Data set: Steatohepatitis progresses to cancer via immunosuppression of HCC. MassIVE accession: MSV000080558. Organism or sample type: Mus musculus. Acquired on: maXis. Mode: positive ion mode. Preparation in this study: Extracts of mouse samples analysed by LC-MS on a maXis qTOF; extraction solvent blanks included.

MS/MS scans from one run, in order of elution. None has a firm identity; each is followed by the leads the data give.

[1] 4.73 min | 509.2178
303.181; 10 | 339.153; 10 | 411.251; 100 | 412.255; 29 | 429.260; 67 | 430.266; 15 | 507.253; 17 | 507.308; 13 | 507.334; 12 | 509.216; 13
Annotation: Tentative composition C24H38NaO8S+. (p = 0.59)

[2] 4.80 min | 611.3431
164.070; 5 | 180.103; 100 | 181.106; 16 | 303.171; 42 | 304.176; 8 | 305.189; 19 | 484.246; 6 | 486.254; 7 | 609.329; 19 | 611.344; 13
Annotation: Ion C33H47N4O7+, likely [M+H]+ of C33H46N4O7; structure open. Class: Tetrapyrroles and derivatives. (p = 0.82)

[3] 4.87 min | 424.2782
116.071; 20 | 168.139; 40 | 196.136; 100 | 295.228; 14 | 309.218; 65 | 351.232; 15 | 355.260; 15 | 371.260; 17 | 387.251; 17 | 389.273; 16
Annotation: Ion C22H38N3O5+, likely [M+H]+ of C22H37N3O5; structure open. This scan alone may not settle the call. (p = 0.79)

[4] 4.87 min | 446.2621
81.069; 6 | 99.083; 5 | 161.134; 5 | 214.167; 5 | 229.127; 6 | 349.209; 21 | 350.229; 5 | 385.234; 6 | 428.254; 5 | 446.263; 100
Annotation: Tentative composition C22H37N3NaO5+. This ion alone may not settle the call. (p = 0.51)

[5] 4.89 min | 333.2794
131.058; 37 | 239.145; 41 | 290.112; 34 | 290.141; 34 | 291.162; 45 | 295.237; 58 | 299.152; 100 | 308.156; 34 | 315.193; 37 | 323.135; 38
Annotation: Tentative composition C20H38NaO2+. This ion alone may not settle the call. Much of the strong signal is not assigned to this ion.

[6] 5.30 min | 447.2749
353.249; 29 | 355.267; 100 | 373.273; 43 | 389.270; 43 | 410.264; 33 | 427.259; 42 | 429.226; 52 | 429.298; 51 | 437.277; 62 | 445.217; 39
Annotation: Neutral losses: C2H2O3 to 373.273.

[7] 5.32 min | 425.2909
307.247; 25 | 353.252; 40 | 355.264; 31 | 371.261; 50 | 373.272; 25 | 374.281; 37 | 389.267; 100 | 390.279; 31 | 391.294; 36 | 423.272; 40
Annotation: Tentative composition C24H41O6+.

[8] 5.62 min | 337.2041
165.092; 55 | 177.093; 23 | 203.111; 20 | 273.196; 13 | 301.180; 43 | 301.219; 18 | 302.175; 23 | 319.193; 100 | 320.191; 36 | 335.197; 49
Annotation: Tentative composition C19H29O5+. This ion alone may not settle the call. (p = 0.81)

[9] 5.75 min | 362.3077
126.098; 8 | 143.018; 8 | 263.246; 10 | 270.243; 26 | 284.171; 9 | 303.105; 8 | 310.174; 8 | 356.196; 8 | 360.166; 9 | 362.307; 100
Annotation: Tentative composition C23H40NO2+.

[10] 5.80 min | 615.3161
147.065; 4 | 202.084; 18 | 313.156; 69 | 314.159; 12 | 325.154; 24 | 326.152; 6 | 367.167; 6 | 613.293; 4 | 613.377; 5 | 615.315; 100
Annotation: Tentative composition C33H44N4NaO6+. Class: Tetrapyrroles and derivatives. (p = 0.56).
Ranked candidates for C33H44N4O6 [M+Na]+: Urobilinogen, CCC1=C(C)C(Cc2[nH]c(Cc3[nH]c(CC4NC(=O)C(C)=C4CC)c(C)c3CCC(=O)O)c(CCC(=O)O)c2C)NC1=O: 0.47 | something else: 0.53

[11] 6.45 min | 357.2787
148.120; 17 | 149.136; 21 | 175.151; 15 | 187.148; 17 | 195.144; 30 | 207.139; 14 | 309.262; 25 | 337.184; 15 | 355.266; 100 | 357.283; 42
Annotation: Tentative composition C24H37O2+. This scan alone may not settle the call.

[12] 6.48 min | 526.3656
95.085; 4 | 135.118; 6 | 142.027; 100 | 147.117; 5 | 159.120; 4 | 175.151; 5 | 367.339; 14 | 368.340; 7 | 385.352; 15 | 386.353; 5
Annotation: Tentative composition C29H53NO5P+. This scan alone may not settle the call. (p = 0.67).
Ranked candidates for C29H49O5P [M+NH4]+: COP(=O)(O)C(=O)OC1CCC2(C)C(=CCC3C2CCC2(C)C(C(C)CCCC(C)C)CCC32)C1: 0.13 | something else: 0.87

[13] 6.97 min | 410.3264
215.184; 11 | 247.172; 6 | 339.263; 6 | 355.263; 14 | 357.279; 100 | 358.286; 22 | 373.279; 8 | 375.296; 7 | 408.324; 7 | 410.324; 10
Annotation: The ion is C24H44NO4+. Class: Steroids and steroid derivatives. This scan alone may not settle the call. (p = 0.95)

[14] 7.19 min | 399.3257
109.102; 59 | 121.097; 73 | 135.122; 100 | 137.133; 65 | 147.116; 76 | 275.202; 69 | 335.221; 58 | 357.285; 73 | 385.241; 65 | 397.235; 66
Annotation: Tentative composition C27H43O2+. This scan alone may not settle the call. Much of the strong signal is not assigned to this ion.

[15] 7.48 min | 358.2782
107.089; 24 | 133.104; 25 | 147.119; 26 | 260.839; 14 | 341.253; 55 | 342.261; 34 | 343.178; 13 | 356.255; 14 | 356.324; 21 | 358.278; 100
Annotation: Tentative composition C20H40NO2S+. This scan alone may not settle the call.
